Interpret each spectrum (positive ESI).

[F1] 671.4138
	70.0661 [2]
	120.0804 [5] [C8H10N+]
	171.1484 [4]
	195.1125 [3]
	217.1339 [7] [C13H17N2O+]
	229.1559 [3]
	244.1324 [4]
	245.1275 [10] [C12H15N5O+•]
	279.1700 [8] [C15H23N2O3+]
	296.1930 [3]
	341.1788 [2]
	342.1833 [6]
	360.1928 [6] [C19H26N3O4+]
	376.2240 [19] [C20H30N3O4+]
	377.2271 [6]
	473.2769 [100] [C25H37N4O5+]
	474.2800 [26]
	475.2838 [5]
ID: Tentatively CC(C)CC(NC(=O)C(Cc1ccccc1)NC(=O)C1CCCN1C(=O)C1CCCN1C(=O)C(NC(=O)C(N)C(C)C)C(C)C)C(=O)O or a related isomer (C35H54N6O7, [M+H]+). Estimated probability 0.58. Retention 3.4 min.
Candidates for C35H54N6O7 [M+H]+, with the chance of each: CC(C)CC(NC(=O)C(Cc1ccccc1)NC(=O)C1CCCN1C(=O)C1CCCN1C(=O)C(NC(=O)C(N)C(C)C)C(C)C)C(=O)O: 58% | CCC(C)C(NC(=O)C(Cc1ccccc1)NC(=O)C1CCCN1C(=O)C1CCCN1C(=O)C(NC(=O)C(N)C(C)C)C(C)C)C(=O)O (in silico): 5% | other: 37%

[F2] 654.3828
	86.0969 [5] [C5H12N+]
	126.0545 [3]
	183.1494 [8] [C10H19N2O+]
	195.1125 [4] [C10H15N2O2+]
	200.1395 [15] [C9H18N3O2+]
	211.1435 [9] [C11H19N2O2+]
	213.1233 [4]
	228.1344 [8] [C10H18N3O3+]
	233.1503 [3]
	308.1981 [10]
	312.1920 [3]
	325.1891 [4]
	326.2054 [3]
	330.2025 [18] [C15H28N3O5+]
	331.2067 [3]
	427.2560 [100] [C20H35N4O6+]
	428.2591 [25]
	429.2624 [4]
ID: Tentatively CCC(C)C(NC(=O)C(N)CC(N)=O)C(=O)N1CCCC1C(=O)N1CCCC1C(=O)NC(CC(C)C)C(=O)NC(C(=O)O)C(C)O or a related isomer (C30H51N7O9, [M+H]+). Likely class: Polypeptides. Estimated probability 0.52. Retention 2.9 min.
Candidates for C30H51N7O9 [M+H]+, with the chance of each: CCC(C)C(NC(=O)C(N)CC(N)=O)C(=O)N1CCCC1C(=O)N1CCCC1C(=O)NC(CC(C)C)C(=O)NC(C(=O)O)C(C)O: 37% | CC(C)CC(NC(=O)C1CCCN1C(=O)C1CCCN1C(=O)C(CC(C)C)NC(=O)C(N)CC(N)=O)C(=O)NC(C(=O)O)C(C)O: 6% | other: 57%

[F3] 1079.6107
	308.1948 [4]
	340.1619 [9] [C14H22N5O5+]
	409.2466 [4]
	427.2553 [100]
	428.2582 [23]
	453.2458 [14]
	454.2458 [4]
	540.2805 [6]
	635.3527 [7]
	636.3411 [6]
	638.3510 [7]
	653.3638 [23]
	654.3690 [9]
	852.4833 [24]
	853.4854 [8]
	865.4726 [5] [C34H65N12O14+]
	879.4902 [8] [C35H67N12O14+]
	1079.6091 [27] [precursor]
ID: Ion C49H83N12O15+, likely [M+H]+ of C49H82N12O15; structure open. A better scan would help confirm this. Estimated probability 0.90. Retention 3.0 min.
Candidates for C49H82N12O15 [M+H]+, with the chance of each: CCC(C)C(NC(=O)C(N)CC(N)=O)C(=O)N1CCCC1C(=O)N1CCCC1C(=O)NC(CC(C)C)C(=O)NC(C(=O)NC(CCC(N)=O)C(=O)NC(C(=O)N1CCCC1C(=O)NC(C(=O)O)C(C)C)C(C)O)C(C)O: 28% | other: 72%

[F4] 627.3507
	70.0655 [5] [C4H8N+]
	120.0813 [5] [C8H10N+]
	127.0870 [5] [C6H11N2O+]
	155.0819 [20] [C7H11N2O2+]
	213.1233 [5] [C10H17N2O3+]
	217.1339 [22] [C13H17N2O+]
	229.1549 [80] [C11H21N2O3+]
	230.1588 [11]
	245.1290 [16] [C14H17N2O2+]
	286.1768 [37] [C13H24N3O4+]
	287.1794 [8]
	337.2239 [6] [C17H29N4O3+]
	383.2296 [100] [C18H31N4O5+]
	384.2321 [21]
	399.2052 [5]
	530.2974 [11] [C27H40N5O6+]
	624.0341 [7]
	627.3516 [14] [precursor]
ID: [M+H]+ of C32H46N6O7; probably Isoleucine, L-prolyl-phenylalanyl-prolylglycyl-prolyl-, CCC(C)C(NC(=O)C1CCCN1C(=O)CNC(=O)C1CCCN1C(=O)C(Cc1ccccc1)NC(=O)C1CCCN1)C(=O)O or a near isomer. Estimated probability 0.71. Retention 3.1 min.
Candidates for C32H46N6O7 [M+H]+, with the chance of each: Isoleucine, L-prolyl-phenylalanyl-prolylglycyl-prolyl-, CCC(C)C(NC(=O)C1CCCN1C(=O)CNC(=O)C1CCCN1C(=O)C(Cc1ccccc1)NC(=O)C1CCCN1)C(=O)O: 71% | CC(C)CC(NC(=O)C1CCCN1C(=O)CNC(=O)C1CCCN1C(=O)C(Cc1ccccc1)NC(=O)C1CCCN1)C(=O)O (in silico): 3% | other: 26%

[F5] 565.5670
	107.9665 [10]
	162.0494 [3]
	184.8905 [8]
	255.1270 [3]
	281.2986 [16]
	282.2799 [100] [C18H36NO+]
	283.2835 [21]
	284.2818 [4]
	299.3074 [29]
	300.3075 [11]
	309.3240 [29]
	310.3106 [92] [C20H40NO+]
	311.3158 [19]
	312.3183 [6]
	318.9244 [5]
	327.3373 [26] [C20H43N2O+]
	328.3398 [12]
	563.3677 [4]
ID: Ion formula probably C36H73N2O2+. The call may need more than this one scan. Estimated probability 0.83. Retention 7.1 min.
Candidates for C36H72N2O2 [M+H]+, with the chance of each: N-[2-(hexadecanoylamino)ethyl]octadecanamide, CCCCCCCCCCCCCCCCCC(=O)NCCNC(=O)CCCCCCCCCCCCCCC: 11% | CCCCCCCCCCCCCCCC(=O)NCCN(CC)C(=O)CCCCCCCCCCCCCCC (in silico): 5% | other: 84%

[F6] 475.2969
	107.9659 [7]
	251.0478 [86] [C12H12O4P+]
	252.0494 [16]
	253.0461 [5]
	269.0590 [6]
	307.0070 [3]
	307.1098 [93] [C16H20O4P+]
	308.1151 [16]
	326.1242 [3]
	363.1720 [100] [C20H28O4P+]
	364.1738 [22]
	365.1687 [3]
	419.2350 [5] [C24H36O4P+]
	473.3419 [7]
ID: Ion C28H44O4P+, likely [M+H]+ of C28H43O4P; structure open. Likely class: Organic phosphoric acids and derivatives. Estimated probability 0.90. Retention 5.6 min.
Candidates for C28H43O4P [M+H]+, with the chance of each: bis(2,4-ditert-butylphenyl) hydrogen phosphate, CC(C)(C)c1ccc(OP(=O)(O)Oc2ccc(C(C)(C)C)cc2C(C)(C)C)c(C(C)(C)C)c1: 30% | bis(2,6-ditert-butylphenyl) hydrogen phosphate, CC(C)(C)c1cccc(C(C)(C)C)c1OP(=O)(O)Oc1c(C(C)(C)C)cccc1C(C)(C)C: 7% | CC(C)(C)CC(C)(C)c1ccc(OP(=O)(O)Oc2ccc(C(C)(C)CC(C)(C)C)cc2)cc1: 4% | bis(3,5-ditert-butylphenyl) hydrogen phosphate, CC(C)(C)c1cc(OP(=O)(O)Oc2cc(C(C)(C)C)cc(C(C)(C)C)c2)cc(C(C)(C)C)c1: 3% | other: 56%

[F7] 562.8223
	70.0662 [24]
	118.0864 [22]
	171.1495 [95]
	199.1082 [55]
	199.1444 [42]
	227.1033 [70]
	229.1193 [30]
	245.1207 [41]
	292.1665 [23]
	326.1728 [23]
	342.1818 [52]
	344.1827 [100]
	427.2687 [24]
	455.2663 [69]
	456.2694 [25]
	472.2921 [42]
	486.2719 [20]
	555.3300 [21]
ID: Small ions: 171.1495 C9H19N2O+, 118.0864 C5H12NO2+. Retention 3.4 min.

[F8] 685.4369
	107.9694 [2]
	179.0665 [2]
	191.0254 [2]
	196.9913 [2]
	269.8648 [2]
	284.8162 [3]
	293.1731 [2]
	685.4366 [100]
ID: Ion formula C42H63NaO4P+; adduct and structure open. This ion alone may not settle the call. Retention 6.7 min.

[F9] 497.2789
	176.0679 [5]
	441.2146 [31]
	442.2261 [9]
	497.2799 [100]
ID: Ion formula probably C24H41N4O5S+. A better scan would help confirm this. Retention 5.7 min.

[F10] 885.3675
	91.0540 [4] [C7H7+]
	119.0851 [56] [C9H11+]
	120.0889 [5]
	377.0541 [11] [C14H19O8P2+]
	455.0999 [6]
	495.1288 [8] [C30H25O3P2+]
	649.2137 [25]
	650.2113 [7]
	689.2397 [34]
	690.2430 [11]
	729.2712 [5]
	767.2937 [64] [C51H44O5P+]
	768.2927 [35] [C51H46O3P2+•]
	769.2981 [7]
	807.3245 [23]
	808.3276 [18] [C47H54O8P2+•]
	809.3265 [7]
	885.3668 [100] [precursor]
ID: Tentatively CC(C)(c1ccccc1)c1ccc(OP2(=O)OCC3(CO2)COP(=O)(Oc2ccc(C(C)(C)c4ccccc4)cc2C(C)(C)c2ccccc2)OC3)c(C(C)(C)c2ccccc2)c1 (C53H58O8P2, [M+H]+). Estimated probability 0.55. Retention 6.6 min.
Candidates for C53H58O8P2 [M+H]+, with the chance of each: CC(C)(c1ccccc1)c1ccc(OP2(=O)OCC3(CO2)COP(=O)(Oc2ccc(C(C)(C)c4ccccc4)cc2C(C)(C)c2ccccc2)OC3)c(C(C)(C)c2ccccc2)c1: 55% | other: 45%

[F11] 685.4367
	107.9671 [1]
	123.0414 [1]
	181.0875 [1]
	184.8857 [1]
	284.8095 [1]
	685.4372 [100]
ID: Likely siloxane background ion. A better scan would help confirm this. Estimated probability 0.78. Retention 7.2 min.

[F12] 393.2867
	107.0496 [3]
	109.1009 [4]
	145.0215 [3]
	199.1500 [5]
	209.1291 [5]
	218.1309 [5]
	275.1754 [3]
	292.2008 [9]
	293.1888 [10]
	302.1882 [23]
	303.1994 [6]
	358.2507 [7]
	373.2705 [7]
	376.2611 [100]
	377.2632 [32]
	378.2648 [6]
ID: Ion formula C21H37N4O3+; adduct and structure open. Retention 4.4 min.

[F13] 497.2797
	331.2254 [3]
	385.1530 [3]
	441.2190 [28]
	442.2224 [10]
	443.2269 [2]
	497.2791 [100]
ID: Ion formula probably C24H41N4O5S+. A better scan would help confirm this. Retention 5.7 min.

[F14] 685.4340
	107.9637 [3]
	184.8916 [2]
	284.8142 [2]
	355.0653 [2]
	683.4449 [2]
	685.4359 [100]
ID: Ion formula probably C42H63NaO4P+. This ion alone may not settle the call. Retention 6.7 min.

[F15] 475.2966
	107.9646 [4]
	251.0465 [77] [C12H12O4P+]
	252.0500 [18]
	307.1095 [100] [C16H20O4P+]
	308.1145 [24]
	363.1728 [81] [C20H28O4P+]
	364.1743 [25]
	473.3459 [36]
ID: Ion C28H44O4P+, likely [M+H]+ of C28H43O4P; structure open. Estimated probability 0.89. Retention 5.6 min.
Candidates for C28H43O4P [M+H]+, with the chance of each: bis(2,4-ditert-butylphenyl) hydrogen phosphate, CC(C)(C)c1ccc(OP(=O)(O)Oc2ccc(C(C)(C)C)cc2C(C)(C)C)c(C(C)(C)C)c1: 30% | bis(2,6-ditert-butylphenyl) hydrogen phosphate, CC(C)(C)c1cccc(C(C)(C)C)c1OP(=O)(O)Oc1c(C(C)(C)C)cccc1C(C)(C)C: 7% | CC(C)(C)CC(C)(C)c1ccc(OP(=O)(O)Oc2ccc(C(C)(C)CC(C)(C)C)cc2)cc1: 4% | bis(3,5-ditert-butylphenyl) hydrogen phosphate, CC(C)(C)c1cc(OP(=O)(O)Oc2cc(C(C)(C)C)cc(C(C)(C)C)c2)cc(C(C)(C)C)c1: 3% | other: 56%

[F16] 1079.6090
	340.1623 [8]
	425.2520 [5]
	427.2555 [100]
	428.2588 [20]
	429.2625 [4]
	453.2456 [13]
	540.2770 [5]
	625.3663 [4]
	635.3521 [7]
	636.3466 [5]
	638.3502 [4]
	653.3638 [21]
	654.3658 [7]
	852.4817 [11] [C39H66N9O12+]
	853.4861 [6]
	879.4938 [9]
	880.4972 [4]
	1079.6071 [19] [precursor]
ID: Ion C49H83N12O15+, likely [M+H]+ of C49H82N12O15; structure open. A better scan would help confirm this. Estimated probability 0.90. Retention 3.1 min.
Candidates for C49H82N12O15 [M+H]+, with the chance of each: CCC(C)C(NC(=O)C(N)CC(N)=O)C(=O)N1CCCC1C(=O)N1CCCC1C(=O)NC(CC(C)C)C(=O)NC(C(=O)NC(CCC(N)=O)C(=O)NC(C(=O)N1CCCC1C(=O)NC(C(=O)O)C(C)C)C(C)O)C(C)O: 28% | other: 72%

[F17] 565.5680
	184.8900 [9]
	196.9932 [3]
	233.1159 [3]
	281.2962 [17] [C18H37N2+]
	282.2797 [100] [C18H36NO+]
	283.2824 [20]
	284.8197 [3]
	299.3066 [14] [C18H39N2O+]
	300.3109 [8]
	309.3279 [13]
	310.3102 [88] [C20H40NO+]
	311.3136 [24]
	312.3197 [3]
	318.9242 [5]
	327.3384 [22]
	328.3421 [5]
	563.4036 [5]
	565.5650 [6] [precursor]
ID: [M+H]+ of C36H72N2O2; probably N-[2-(hexadecanoylamino)ethyl]octadecanamide, CCCCCCCCCCCCCCCCCC(=O)NCCNC(=O)CCCCCCCCCCCCCCC or a near isomer. Likely class: Fatty Acyls. Estimated probability 0.73. Retention 7.2 min.
Candidates for C36H72N2O2 [M+H]+, with the chance of each: N-[2-(hexadecanoylamino)ethyl]octadecanamide, CCCCCCCCCCCCCCCCCC(=O)NCCNC(=O)CCCCCCCCCCCCCCC: 73% | other: 27%

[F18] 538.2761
	120.0804 [8] [C8H10N+]
	198.0909 [23] [C13H12NO+]
	210.0916 [8] [C14H12NO+]
	228.1021 [18] [C14H14NO2+]
	229.1547 [45] [C11H21N2O3+]
	246.1133 [27] [C14H16NO3+]
	264.1231 [100] [C14H18NO4+]
	265.1268 [17]
	282.1349 [11]
	295.1445 [22] [C18H19N2O2+]
	325.1548 [9]
	343.1659 [29] [C19H23N2O4+]
	376.2226 [8] [C20H30N3O4+]
	454.2343 [56] [C25H32N3O5+]
	455.2363 [19]
	484.2451 [15] [C26H34N3O6+]
	502.2552 [51] [C26H36N3O7+]
	503.2566 [19]
ID: Ion formula probably C26H40N3O9+. Estimated probability 0.57. Retention 2.9 min.
Candidates for C26H39N3O9 [M+H]+, with the chance of each: CC(C)CC(NC(=O)C1CCCN1C(=O)C(Cc1ccccc1)NCC(=O)C(O)C(O)C(O)CO)C(=O)O (in silico): 6% | CCC(C)C(NC(=O)C1CCCN1C(=O)C(Cc1ccccc1)NCC(=O)C(O)C(O)C(O)CO)C(=O)O (in silico): 6% | other: 88%

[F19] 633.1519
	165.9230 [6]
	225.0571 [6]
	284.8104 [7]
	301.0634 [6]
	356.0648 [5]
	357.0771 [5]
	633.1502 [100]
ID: Likely siloxane background ion. A better scan would help confirm this. Estimated probability 0.93. Retention 6.5 min.

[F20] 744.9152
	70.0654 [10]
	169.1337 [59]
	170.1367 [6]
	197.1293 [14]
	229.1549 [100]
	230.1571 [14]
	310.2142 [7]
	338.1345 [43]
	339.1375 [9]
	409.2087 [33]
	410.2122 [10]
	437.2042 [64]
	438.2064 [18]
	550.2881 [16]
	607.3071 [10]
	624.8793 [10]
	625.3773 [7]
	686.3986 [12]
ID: Small ions: 169.1337 C9H17N2O+, 70.0654 C4H8N+. Retention 3.5 min.

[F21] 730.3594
	70.0661 [18] [C4H8N+]
	86.0956 [13] [C5H12N+]
	120.0816 [18] [C8H10N+]
	171.0752 [15] [C5H9N5O2+•]
	213.1244 [16] [C10H17N2O3+]
	217.1326 [36] [C11H15N5+•]
	229.1555 [39] [C11H21N2O3+]
	244.1277 [24]
	244.1653 [100] [C11H22N3O3+]
	245.1254 [17] [C9H17N4O4+]
	245.1703 [15]
	340.1293 [13]
	341.1800 [14] [C19H25N4S+]
	376.2228 [28] [C20H30N3O4+]
	413.2422 [17]
	427.2569 [17]
	428.2099 [20] [C21H34NO6S+]
	730.3627 [69] [precursor]
ID: Ion C35H52N7O8S+, likely [M+H]+ of C35H51N7O8S; structure open. A better scan would help confirm this. Estimated probability 0.89. Retention 3.0 min.
Candidates for C35H51N7O8S [M+H]+, with the chance of each: CSCCC(NC(=O)C1CCC(=O)N1)C(=O)N1CCCC1C(=O)NC(Cc1ccccc1)C(=O)N1CCCC1C(=O)NC(CCCCN)C(=O)O (in silico): 19% | other: 81%

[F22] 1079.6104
	226.1199 [3]
	340.1610 [10]
	425.2509 [5]
	427.2565 [100]
	428.2590 [21]
	453.2463 [15]
	454.2489 [4]
	540.2806 [5]
	540.3407 [3]
	635.3505 [7]
	636.3417 [5]
	653.3627 [25]
	654.3640 [9]
	852.4825 [7] [C39H66N9O12+]
	853.4809 [3]
	879.4962 [9]
	880.5002 [4]
	1079.6110 [21] [precursor]
ID: Ion C49H83N12O15+, likely [M+H]+ of C49H82N12O15; structure open. A better scan would help confirm this. Estimated probability 0.90. Retention 3.1 min.
Candidates for C49H82N12O15 [M+H]+, with the chance of each: CCC(C)C(NC(=O)C(N)CC(N)=O)C(=O)N1CCCC1C(=O)N1CCCC1C(=O)NC(CC(C)C)C(=O)NC(C(=O)NC(CCC(N)=O)C(=O)NC(C(=O)N1CCCC1C(=O)NC(C(=O)O)C(C)C)C(C)O)C(C)O: 28% | other: 72%

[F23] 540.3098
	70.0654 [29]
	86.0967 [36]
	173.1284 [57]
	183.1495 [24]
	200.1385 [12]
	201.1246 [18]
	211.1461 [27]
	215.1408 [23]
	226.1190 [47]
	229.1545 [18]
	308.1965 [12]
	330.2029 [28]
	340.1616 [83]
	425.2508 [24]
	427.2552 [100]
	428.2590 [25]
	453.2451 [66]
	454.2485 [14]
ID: Small ions: 173.1284 C8H17N2O2+, 86.0967 C5H12N+, 70.0654 C4H8N+. Retention 3.1 min.

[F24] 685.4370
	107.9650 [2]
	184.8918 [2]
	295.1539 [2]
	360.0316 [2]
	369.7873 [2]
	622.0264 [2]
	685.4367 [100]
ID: Ion formula C42H63NaO4P+; adduct and structure open. This ion alone may not settle the call. Retention 6.7 min.

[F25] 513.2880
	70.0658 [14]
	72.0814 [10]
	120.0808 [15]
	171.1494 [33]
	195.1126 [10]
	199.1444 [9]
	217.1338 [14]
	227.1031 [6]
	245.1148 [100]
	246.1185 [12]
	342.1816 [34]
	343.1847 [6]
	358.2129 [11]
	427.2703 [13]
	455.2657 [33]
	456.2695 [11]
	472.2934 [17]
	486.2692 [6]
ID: Small ions: 171.1494 C9H19N2O+, 120.0808 C8H10N+. Retention 3.2 min.

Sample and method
Organism: Bacteroides vulgatus
Mass spectrometer: impact HD
Run details: treatment: reference chemical compound mix; strain: ATCC 8482; material: bacterial culture; time: 48 h; extract: methanol-water (1:1); medium: diluted BHI; setting: anaerobic
Data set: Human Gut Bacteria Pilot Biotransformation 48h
